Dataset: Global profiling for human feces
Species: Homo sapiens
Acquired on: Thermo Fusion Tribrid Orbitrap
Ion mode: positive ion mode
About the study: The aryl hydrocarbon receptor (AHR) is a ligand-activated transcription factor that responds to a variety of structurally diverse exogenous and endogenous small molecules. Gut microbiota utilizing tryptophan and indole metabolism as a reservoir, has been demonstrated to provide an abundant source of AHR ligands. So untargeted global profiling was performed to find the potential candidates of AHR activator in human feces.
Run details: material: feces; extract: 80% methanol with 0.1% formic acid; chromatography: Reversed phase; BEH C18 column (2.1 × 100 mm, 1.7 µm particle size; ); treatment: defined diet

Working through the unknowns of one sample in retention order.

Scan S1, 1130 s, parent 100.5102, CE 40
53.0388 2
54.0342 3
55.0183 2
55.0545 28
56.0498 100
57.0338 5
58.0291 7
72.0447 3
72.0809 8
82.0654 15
No formula scored well. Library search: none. The spectrum may be mixed.

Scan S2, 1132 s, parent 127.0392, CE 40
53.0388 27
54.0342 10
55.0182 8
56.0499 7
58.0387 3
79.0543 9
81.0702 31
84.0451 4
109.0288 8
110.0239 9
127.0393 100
The ion is C6H7O3+.

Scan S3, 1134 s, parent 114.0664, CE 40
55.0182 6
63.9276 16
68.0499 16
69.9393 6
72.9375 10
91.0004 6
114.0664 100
C4H8N3O+; most likely C4H7N3O as [M+H]+. No structure assigned.

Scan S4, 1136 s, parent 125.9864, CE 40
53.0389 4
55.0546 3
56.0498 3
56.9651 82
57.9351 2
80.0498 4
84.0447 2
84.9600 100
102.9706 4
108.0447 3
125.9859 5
Reads as calcium adduct ion (CaC3H4NO2+). Confidence 0.60.

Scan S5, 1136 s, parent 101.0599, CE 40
55.0545 100 C4H7+ loss of CH2O2
56.0498 6
56.0579 8
57.0531 12
59.0495 17 C3H7O+ loss of C2H2O
59.0607 73
65.0373 7
69.9916 8
101.0603 9 C5H9O2+ precursor
C5H9O2+; most likely C5H8O2 as [M+H]+. No structure assigned. This scan alone may not settle the call. Confidence 0.92.
Chance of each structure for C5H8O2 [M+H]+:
5-valerolactone, O=C1CCCCO1: 40%
Gamma-Valerolactone, CC1CCC(=O)O1: 4%
none of these: 56%

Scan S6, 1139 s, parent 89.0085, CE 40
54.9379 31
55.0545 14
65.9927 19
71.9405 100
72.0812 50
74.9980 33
No formula scored well. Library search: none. The spectrum may be mixed.

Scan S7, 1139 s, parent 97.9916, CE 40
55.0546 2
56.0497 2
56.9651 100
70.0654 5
Likely inorganic or metal-containing ion. Confidence 0.80.

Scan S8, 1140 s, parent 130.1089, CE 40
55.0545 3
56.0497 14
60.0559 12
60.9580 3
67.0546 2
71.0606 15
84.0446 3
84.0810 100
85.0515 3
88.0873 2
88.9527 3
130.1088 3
C4H12N5+; most likely C4H11N5 as [M+H]+. No structure assigned. Some main peaks are unassigned, so the spectrum may be mixed. The spectrum may be mixed.

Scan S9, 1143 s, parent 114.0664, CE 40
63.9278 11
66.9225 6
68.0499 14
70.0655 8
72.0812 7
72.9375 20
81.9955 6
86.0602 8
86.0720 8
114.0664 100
C4H8N3O+; most likely C4H7N3O as [M+H]+. No structure assigned.

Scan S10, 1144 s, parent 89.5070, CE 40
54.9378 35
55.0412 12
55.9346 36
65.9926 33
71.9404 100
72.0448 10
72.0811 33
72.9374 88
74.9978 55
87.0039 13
No formula scored well. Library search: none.

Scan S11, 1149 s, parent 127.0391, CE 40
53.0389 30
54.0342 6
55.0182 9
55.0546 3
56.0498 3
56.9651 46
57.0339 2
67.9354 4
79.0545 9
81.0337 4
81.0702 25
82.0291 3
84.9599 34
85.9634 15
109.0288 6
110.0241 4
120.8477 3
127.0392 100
Best ion formula, uncertain: C6H7O3+.

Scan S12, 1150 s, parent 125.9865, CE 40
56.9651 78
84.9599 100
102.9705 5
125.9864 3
Reads as calcium adduct ion (CaC3H4NO2+). Confidence 0.60.

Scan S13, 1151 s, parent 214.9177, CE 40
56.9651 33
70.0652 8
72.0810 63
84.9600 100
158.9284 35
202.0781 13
Likely inorganic or metal-containing ion. Confidence 0.80.

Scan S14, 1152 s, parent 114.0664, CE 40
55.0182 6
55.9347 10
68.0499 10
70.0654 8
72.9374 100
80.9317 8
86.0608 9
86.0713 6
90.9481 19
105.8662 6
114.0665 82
Best ion formula, uncertain: C4H8N3O+. The spectrum may be mixed.

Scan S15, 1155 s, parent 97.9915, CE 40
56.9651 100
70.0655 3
Likely inorganic or metal-containing ion. Confidence 0.80.

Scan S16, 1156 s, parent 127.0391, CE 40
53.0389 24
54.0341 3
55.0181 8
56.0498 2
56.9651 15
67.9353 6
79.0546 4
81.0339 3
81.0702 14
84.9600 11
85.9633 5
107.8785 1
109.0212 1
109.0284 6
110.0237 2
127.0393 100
The ion is C6H7O3+.

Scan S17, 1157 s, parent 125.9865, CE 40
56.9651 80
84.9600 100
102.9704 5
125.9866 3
Reads as calcium adduct ion (CaC3H4NO2+). Confidence 0.60.

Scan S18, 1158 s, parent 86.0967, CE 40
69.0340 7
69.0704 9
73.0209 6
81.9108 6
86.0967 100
The ion is C5H12N+.

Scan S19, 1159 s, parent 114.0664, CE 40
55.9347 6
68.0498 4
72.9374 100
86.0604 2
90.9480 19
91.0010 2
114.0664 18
Best ion formula, uncertain: C4H8N3O+. Some main peaks are unassigned, so the spectrum may be mixed. The spectrum may be mixed.

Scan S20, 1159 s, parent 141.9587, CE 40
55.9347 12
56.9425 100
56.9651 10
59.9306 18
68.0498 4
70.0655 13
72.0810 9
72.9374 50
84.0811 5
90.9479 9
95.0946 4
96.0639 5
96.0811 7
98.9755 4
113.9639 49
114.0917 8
Likely inorganic or metal-containing ion. Confidence 0.80.

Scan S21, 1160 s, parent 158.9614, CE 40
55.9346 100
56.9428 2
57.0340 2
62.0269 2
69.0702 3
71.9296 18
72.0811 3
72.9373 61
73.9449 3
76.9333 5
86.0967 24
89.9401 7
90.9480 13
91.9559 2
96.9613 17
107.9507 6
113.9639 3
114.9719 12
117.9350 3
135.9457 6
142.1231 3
Likely inorganic or metal-containing ion. Confidence 0.80.

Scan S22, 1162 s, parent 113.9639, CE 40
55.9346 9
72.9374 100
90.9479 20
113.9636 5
Reads as iron adduct ion (FeC2H4NO+). Confidence 0.97.
